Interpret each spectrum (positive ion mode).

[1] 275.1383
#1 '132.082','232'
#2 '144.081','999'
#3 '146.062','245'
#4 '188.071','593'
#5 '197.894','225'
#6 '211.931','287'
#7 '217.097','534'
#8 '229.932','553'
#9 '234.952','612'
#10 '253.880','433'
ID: Best ion formula, uncertain: C15H19N2O3+. Some main peaks are unassigned, so the spectrum may be mixed. Retention 90 s.

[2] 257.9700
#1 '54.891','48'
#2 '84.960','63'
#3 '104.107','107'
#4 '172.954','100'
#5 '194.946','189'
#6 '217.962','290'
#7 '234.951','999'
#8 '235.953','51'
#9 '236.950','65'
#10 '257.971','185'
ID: Likely inorganic or metal-containing ion. Estimated probability 0.80. Retention 90 s.

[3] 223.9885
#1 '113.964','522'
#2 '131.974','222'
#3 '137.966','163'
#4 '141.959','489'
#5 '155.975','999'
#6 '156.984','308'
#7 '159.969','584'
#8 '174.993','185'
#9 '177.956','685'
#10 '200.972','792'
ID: Likely inorganic or metal-containing ion. Estimated probability 0.80. Retention 91 s.

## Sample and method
Species: Homo sapiens
MS platform: Q Exactive
Preparation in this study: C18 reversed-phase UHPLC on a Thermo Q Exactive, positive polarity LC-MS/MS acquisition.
Material: blood plasma
Method: C18 RP-UHPLC, positive mode, Q Exactive
Title: ONR HumanStudy
